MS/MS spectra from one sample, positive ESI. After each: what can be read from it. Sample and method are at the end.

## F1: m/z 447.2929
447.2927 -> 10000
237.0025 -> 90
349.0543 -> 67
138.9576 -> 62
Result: Composition C21H44NaO8+; not identified further. This ion alone may not settle the call. RT 11.9 min.

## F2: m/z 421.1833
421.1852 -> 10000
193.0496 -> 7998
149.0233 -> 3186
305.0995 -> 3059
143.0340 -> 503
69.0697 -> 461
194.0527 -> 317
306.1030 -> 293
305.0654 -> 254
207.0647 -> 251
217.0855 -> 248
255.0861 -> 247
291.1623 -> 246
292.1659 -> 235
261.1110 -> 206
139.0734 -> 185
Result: Likely formula C20H30O8 ([M+Na]+, ion C20H30NaO8+). Class: Benzene and substituted derivatives. RT 12.0 min.
Candidates for C20H30O8 [M+Na]+, with the chance of each: bis[2-(2-ethoxyethoxy)ethyl] benzene-1,2-dicarboxylate, CCOCCOCCOC(=O)c1ccccc1C(=O)OCCOCCOCC: 0.17; bis[2-(2-ethoxyethoxy)ethyl] benzene-1,3-dicarboxylate, CCOCCOCCOC(=O)c1cccc(C(=O)OCCOCCOCC)c1: 0.09; bis[2-(2-ethoxyethoxy)ethyl] benzene-1,4-dicarboxylate, CCOCCOCCOC(=O)c1ccc(C(=O)OCCOCCOCC)cc1: 0.08; bis[1-(1-ethoxyethoxy)ethyl] benzene-1,4-dicarboxylate, CCOC(C)OC(C)OC(=O)c1ccc(C(=O)OC(C)OC(C)OCC)cc1: 0.05; bis[2,2-bis(hydroxymethyl)butyl] benzene-1,4-dicarboxylate, CCC(CO)(CO)COC(=O)c1ccc(C(=O)OCC(CC)(CO)CO)cc1: 0.04; not listed: 0.57
Peak formulas, by exact mass: 69.0697: C5H9+; 143.0340: C6H7O4+; 149.0233: C8H5O3+; 193.0496: C10H9O4+; 305.0995: C14H18NaO6+; 421.1852: precursor

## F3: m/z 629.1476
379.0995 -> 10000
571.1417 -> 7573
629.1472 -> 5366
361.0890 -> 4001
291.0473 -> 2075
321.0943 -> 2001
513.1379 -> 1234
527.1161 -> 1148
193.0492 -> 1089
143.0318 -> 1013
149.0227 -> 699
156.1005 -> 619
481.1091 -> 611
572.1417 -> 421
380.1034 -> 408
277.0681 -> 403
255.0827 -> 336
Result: Ion formula probably C28H30NaO15+. RT 12.1 min.
Peak formulas, by exact mass: 143.0318: C4H8NaO4+; 149.0227: C8H5O3+; 193.0492: C10H9O4+; 277.0681: C12H14NaO6+; 291.0473: C12H12NaO7+; 321.0943: C14H18NaO7+; 361.0890: C16H18NaO8+; 379.0995: C16H20NaO9+; 481.1091: C23H22NaO10+; 527.1161: C24H24NaO12+; 571.1417: C26H28NaO13+ (loss of C2H2O2); 629.1472: precursor

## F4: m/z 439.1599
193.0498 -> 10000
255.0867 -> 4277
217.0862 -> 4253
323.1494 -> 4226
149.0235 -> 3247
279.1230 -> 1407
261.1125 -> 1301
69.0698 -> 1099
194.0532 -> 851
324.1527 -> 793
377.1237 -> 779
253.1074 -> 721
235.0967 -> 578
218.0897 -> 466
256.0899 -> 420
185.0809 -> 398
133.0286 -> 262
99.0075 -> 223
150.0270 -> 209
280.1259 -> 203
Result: Likely formula C21H26O10 ([M+H]+, ion C21H27O10+). Class: Carboxylic acids and derivatives. RT 12.1 min.
Peak formulas, by exact mass: 69.0698: C5H9+; 149.0235: C8H5O3+; 193.0498: C10H9O4+; 217.0862: C13H13O3+; 235.0967: C13H15O4+; 253.1074: C13H17O5+; 255.0867: C12H15O6+; 261.1125: C15H17O4+; 279.1230: C15H19O5+; 323.1494: C17H23O6+; 377.1237: C19H21O8+ (loss of C2H6O2)

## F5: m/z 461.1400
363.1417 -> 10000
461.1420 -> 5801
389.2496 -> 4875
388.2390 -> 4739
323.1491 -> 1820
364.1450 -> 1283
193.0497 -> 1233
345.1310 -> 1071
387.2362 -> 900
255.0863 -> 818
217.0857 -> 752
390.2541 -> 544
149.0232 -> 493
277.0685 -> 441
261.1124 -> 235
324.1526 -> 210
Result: Likely formula C21H26O10 ([M+Na]+, ion C21H26NaO10+). RT 12.1 min.
Peak formulas, by exact mass: 149.0232: C8H5O3+; 193.0497: C10H9O4+; 217.0857: C13H13O3+; 255.0863: C12H15O6+; 277.0685: C12H14NaO6+; 323.1491: C17H23O6+; 345.1310: C17H22NaO6+; 363.1417: C17H24NaO7+ (loss of C4H2O3); 461.1420: precursor

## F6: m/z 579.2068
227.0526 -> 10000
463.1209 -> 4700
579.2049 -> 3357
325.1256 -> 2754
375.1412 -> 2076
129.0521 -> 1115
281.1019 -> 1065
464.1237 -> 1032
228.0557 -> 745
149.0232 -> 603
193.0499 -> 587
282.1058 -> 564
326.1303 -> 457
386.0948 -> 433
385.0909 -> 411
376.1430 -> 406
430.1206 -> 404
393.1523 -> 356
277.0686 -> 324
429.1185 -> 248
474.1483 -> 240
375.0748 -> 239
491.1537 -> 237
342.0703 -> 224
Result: Ion formula probably C26H36NaO13+. This scan alone may not settle the call. RT 12.2 min.
Peak formulas, by exact mass: 129.0521: C4H10NaO3+; 149.0232: C8H5O3+; 193.0499: C10H9O4+; 227.0526: C8H12NaO6+; 281.1019: C14H17O6+; 325.1256: C14H22NaO7+; 375.1412: C18H24NaO7+; 463.1209: C20H24NaO11+; 579.2049: precursor

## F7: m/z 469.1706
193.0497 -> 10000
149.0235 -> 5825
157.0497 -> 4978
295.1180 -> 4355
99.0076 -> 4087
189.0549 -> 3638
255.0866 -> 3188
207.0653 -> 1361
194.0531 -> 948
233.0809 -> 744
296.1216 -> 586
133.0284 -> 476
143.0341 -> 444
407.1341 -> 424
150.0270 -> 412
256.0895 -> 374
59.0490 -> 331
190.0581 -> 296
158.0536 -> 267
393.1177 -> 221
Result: Likely formula C22H28O11 ([M+H]+, ion C22H29O11+). RT 12.2 min.
Peak formulas, by exact mass: 99.0076: C4H3O3+; 133.0284: C8H5O2+; 143.0341: C6H7O4+; 149.0235: C8H5O3+; 157.0497: C7H9O4+; 189.0549: C11H9O3+; 193.0497: C10H9O4+; 207.0653: C11H11O4+; 233.0809: C13H13O4+; 255.0866: C12H15O6+; 295.1180: C15H19O6+; 407.1341: C20H23O9+ (loss of C2H6O2)

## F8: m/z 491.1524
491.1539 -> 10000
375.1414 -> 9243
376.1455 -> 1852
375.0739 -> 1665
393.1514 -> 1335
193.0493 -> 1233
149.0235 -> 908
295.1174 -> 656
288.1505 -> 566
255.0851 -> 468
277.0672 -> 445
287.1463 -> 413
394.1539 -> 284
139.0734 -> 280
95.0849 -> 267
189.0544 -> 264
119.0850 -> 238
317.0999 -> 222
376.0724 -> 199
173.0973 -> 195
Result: Likely formula C22H28O11 ([M+Na]+, ion C22H28NaO11+). RT 12.3 min.
Peak formulas, by exact mass: 149.0235: C8H5O3+; 193.0493: C10H9O4+; 295.1174: C15H19O6+; 375.1414: C18H24NaO7+; 393.1514: C18H26NaO8+ (loss of C4H2O3); 491.1539: precursor

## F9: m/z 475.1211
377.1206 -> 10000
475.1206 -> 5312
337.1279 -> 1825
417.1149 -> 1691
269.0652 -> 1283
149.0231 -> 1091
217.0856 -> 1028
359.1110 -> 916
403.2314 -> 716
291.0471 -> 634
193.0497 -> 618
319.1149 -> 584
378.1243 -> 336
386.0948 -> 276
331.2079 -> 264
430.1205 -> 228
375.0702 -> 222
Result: Likely formula C21H24O11 ([M+Na]+, ion C21H24NaO11+). RT 12.4 min.
Peak formulas, by exact mass: 149.0231: C8H5O3+; 193.0497: C10H9O4+; 217.0856: C13H13O3+; 269.0652: C12H13O7+; 291.0471: C12H12NaO7+; 319.1149: C15H20NaO6+; 337.1279: C17H21O7+; 359.1110: C17H20NaO7+; 377.1206: C17H22NaO8+ (loss of C4H2O3); 417.1149: C19H22NaO9+ (loss of C2H2O2); 475.1206: precursor

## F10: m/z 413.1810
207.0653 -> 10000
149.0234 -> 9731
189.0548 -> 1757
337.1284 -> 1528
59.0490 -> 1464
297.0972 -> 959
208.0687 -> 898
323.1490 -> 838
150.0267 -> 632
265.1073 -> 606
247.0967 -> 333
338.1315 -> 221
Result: Likely formula C20H28O9 ([M+H]+, ion C20H29O9+). Class: Benzene and substituted derivatives. RT 12.4 min.
Peak formulas, by exact mass: 59.0490: C3H7O+; 149.0234: C8H5O3+; 189.0548: C11H9O3+; 207.0653: C11H11O4+; 265.1073: C14H17O5+; 297.0972: C14H17O7+; 323.1490: C17H23O6+ (loss of C3H6O3); 337.1284: C17H21O7+ (loss of C3H8O2)

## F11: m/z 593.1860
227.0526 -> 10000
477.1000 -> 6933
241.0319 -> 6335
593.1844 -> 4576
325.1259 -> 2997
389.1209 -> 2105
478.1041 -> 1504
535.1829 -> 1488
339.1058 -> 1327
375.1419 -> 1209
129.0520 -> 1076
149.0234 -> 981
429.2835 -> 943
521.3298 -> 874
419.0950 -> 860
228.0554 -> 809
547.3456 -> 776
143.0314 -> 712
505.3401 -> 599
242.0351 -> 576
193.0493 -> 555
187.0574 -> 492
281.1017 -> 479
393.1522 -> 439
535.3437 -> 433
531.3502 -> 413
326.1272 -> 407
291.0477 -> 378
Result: Ion formula probably C28H33O14+. This ion alone may not settle the call. RT 12.4 min.

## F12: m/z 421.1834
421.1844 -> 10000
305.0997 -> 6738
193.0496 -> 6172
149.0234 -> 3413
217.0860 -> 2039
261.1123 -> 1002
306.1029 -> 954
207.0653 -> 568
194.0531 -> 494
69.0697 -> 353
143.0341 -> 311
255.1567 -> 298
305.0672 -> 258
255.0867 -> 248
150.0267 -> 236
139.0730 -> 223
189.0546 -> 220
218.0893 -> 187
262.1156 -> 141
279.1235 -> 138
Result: Likely formula C20H30O8 ([M+Na]+, ion C20H30NaO8+). Class: Benzene and substituted derivatives. RT 12.4 min.
Candidates for C20H30O8 [M+Na]+, with the chance of each: bis[2-(2-ethoxyethoxy)ethyl] benzene-1,2-dicarboxylate, CCOCCOCCOC(=O)c1ccccc1C(=O)OCCOCCOCC: 0.17; bis[2-(2-ethoxyethoxy)ethyl] benzene-1,3-dicarboxylate, CCOCCOCCOC(=O)c1cccc(C(=O)OCCOCCOCC)c1: 0.09; bis[2-(2-ethoxyethoxy)ethyl] benzene-1,4-dicarboxylate, CCOCCOCCOC(=O)c1ccc(C(=O)OCCOCCOCC)cc1: 0.08; bis[1-(1-ethoxyethoxy)ethyl] benzene-1,4-dicarboxylate, CCOC(C)OC(C)OC(=O)c1ccc(C(=O)OC(C)OC(C)OCC)cc1: 0.05; bis[2,2-bis(hydroxymethyl)butyl] benzene-1,4-dicarboxylate, CCC(CO)(CO)COC(=O)c1ccc(C(=O)OCC(CC)(CO)CO)cc1: 0.04; not listed: 0.57
Peak formulas, by exact mass: 69.0697: C5H9+; 143.0341: C6H7O4+; 149.0234: C8H5O3+; 193.0496: C10H9O4+; 207.0653: C11H11O4+; 217.0860: C13H13O3+; 255.1567: C12H24NaO4+; 261.1123: C15H17O4+; 305.0997: C14H18NaO6+; 421.1844: precursor

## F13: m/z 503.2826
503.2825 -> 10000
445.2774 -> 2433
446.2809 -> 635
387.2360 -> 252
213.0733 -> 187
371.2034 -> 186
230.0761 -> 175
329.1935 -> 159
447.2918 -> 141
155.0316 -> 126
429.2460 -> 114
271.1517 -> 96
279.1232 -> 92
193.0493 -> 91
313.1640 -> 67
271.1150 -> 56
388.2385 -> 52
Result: Ion formula probably C23H44NaO10+. RT 12.4 min.
Peak formulas, by exact mass: 155.0316: C5H8NaO4+; 213.0733: C8H14NaO5+; 329.1935: C15H30NaO6+; 371.2034: C17H32NaO7+; 387.2360: C18H36NaO7+; 429.2460: C20H38NaO8+ (loss of C3H6O2); 445.2774: C21H42NaO8+ (loss of C2H2O2); 447.2918: C21H44NaO8+ (loss of C2O2); 503.2825: precursor

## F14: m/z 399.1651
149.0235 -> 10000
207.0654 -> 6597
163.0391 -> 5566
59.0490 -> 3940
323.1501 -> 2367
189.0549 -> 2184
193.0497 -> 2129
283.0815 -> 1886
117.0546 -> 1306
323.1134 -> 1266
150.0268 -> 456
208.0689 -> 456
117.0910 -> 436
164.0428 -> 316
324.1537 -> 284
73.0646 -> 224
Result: Ion formula probably C19H27O9+. RT 12.5 min.
Peak formulas, by exact mass: 59.0490: C3H7O+; 117.0546: C5H9O3+; 117.0910: C6H13O2+; 149.0235: C8H5O3+; 163.0391: C9H7O3+; 189.0549: C11H9O3+; 193.0497: C10H9O4+; 207.0654: C11H11O4+; 283.0815: C13H15O7+; 323.1134: C16H19O7+ (loss of C3H8O2)

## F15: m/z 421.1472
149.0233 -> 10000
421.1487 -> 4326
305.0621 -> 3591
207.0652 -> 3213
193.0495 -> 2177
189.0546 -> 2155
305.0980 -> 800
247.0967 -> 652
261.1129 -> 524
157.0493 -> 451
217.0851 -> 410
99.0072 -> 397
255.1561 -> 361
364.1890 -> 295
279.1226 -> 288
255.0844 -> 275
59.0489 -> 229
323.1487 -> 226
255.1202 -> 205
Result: Ion formula probably C19H26NaO9+. This scan alone may not settle the call. RT 12.6 min.
Peak formulas, by exact mass: 149.0233: C8H5O3+; 157.0493: C7H9O4+; 189.0546: C11H9O3+; 193.0495: C10H9O4+; 207.0652: C11H11O4+; 217.0851: C13H13O3+; 247.0967: C14H15O4+; 261.1129: C15H17O4+; 421.1487: precursor

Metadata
Source given for the study: environmental samples
Instrument: Q Exactive
Preparation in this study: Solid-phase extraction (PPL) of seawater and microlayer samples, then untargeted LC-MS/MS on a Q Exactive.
Material: filter
Setting: seaspray mesocosm
Extract: solid-phase extraction (PPL)
Project: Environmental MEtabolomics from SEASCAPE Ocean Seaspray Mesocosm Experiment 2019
